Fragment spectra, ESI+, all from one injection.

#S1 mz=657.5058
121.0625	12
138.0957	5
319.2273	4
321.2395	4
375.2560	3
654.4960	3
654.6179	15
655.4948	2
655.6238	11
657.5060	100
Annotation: The ion is C39H70NaO6+. This scan alone may not settle the call. Retention 11.2 min.

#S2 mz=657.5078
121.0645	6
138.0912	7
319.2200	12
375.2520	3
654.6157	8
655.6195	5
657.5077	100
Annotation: The ion is C39H70NaO6+. This scan alone may not settle the call. Retention 11.2 min.

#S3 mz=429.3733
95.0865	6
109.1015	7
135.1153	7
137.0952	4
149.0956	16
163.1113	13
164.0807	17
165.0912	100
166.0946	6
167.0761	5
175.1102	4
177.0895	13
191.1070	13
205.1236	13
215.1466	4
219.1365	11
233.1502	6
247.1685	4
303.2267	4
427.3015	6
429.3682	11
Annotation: The ion is C29H49O2+. This scan alone may not settle the call. Confidence 0.96. Retention 11.2 min.
Peaks: 205.1236 = C13H17O2+ | 191.1070 = C12H15O2+ | 165.0912 = C10H13O2+ | 163.1113 = C11H15O+ | 149.0956 = C10H13O+ | 109.1015 = C8H13+ | 95.0865 = C7H11+

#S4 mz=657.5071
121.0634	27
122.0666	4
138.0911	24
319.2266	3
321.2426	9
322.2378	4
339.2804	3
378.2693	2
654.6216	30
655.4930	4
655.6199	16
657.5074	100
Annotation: The ion is C39H70NaO6+. This scan alone may not settle the call. Retention 11.1 min.

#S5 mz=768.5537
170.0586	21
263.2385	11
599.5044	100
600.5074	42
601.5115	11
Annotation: [M+H]+ of C43H78NO8P; a weak lead is CCCCCC=CCC=CCCCCCCCC(=O)OCC(COP(=O)(O)OCCN(C)C)OC(=O)CCCCCCCC=CCC=CCCCCC or something close to it. Confidence 0.63. Retention 11.4 min.
Chance of each structure for C43H78NO8P [M+H]+: CCCCCC=CCC=CCCCCCCCC(=O)OCC(COP(=O)(O)OCCN(C)C)OC(=O)CCCCCCCC=CCC=CCCCCC (0.63) | other (0.37)
Peaks: 599.5044 = C39H67O4+ | 170.0586 = C4H13NO4P+

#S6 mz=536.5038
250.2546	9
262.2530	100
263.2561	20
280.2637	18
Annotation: A weak lead: Cer 34:2;O2, C34H65NO3, [M+H]+. Confidence 0.54. Retention 11.1 min.
Peaks: 280.2637 = C18H34NO+ | 262.2530 = C18H32N+

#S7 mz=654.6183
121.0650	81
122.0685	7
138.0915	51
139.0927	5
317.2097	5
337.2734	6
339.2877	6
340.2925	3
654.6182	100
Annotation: Ion formula probably C44H80NO2+. Confidence 0.70. Retention 11.0 min.
Peaks: 654.6182 = C44H80NO2+ precursor | 138.0915 = C8H12NO+ | 121.0650 = C8H9O+

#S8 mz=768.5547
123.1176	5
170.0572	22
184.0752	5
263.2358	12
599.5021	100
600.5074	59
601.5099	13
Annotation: [M+H]+ of C43H78NO8P; a weak lead is CCCCCC=CCC=CCCCCCCCC(=O)OCC(COP(=O)(O)OCCN(C)C)OC(=O)CCCCCCCC=CCC=CCCCCC or something close to it. Confidence 0.63. Retention 11.3 min.
Chance of each structure for C43H78NO8P [M+H]+: CCCCCC=CCC=CCCCCCCCC(=O)OCC(COP(=O)(O)OCCN(C)C)OC(=O)CCCCCCCC=CCC=CCCCCC (0.63) | other (0.37)
Peaks: 599.5021 = C39H67O4+ | 184.0752 = C12H10NO+ | 170.0572 = C4H13NO4P+ | 123.1176 = C9H15+

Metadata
Source given for the study: food metagenome
Instrument: maXis
Preparation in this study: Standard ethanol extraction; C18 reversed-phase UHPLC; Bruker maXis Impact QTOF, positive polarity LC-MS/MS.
Extract: ethanol
Method: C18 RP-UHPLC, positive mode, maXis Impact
Study: GFOP - Food - Plate11 grain nut
Tags: Global FoodOmics, GFOP, food, grain, nut, metabolome
MassIVE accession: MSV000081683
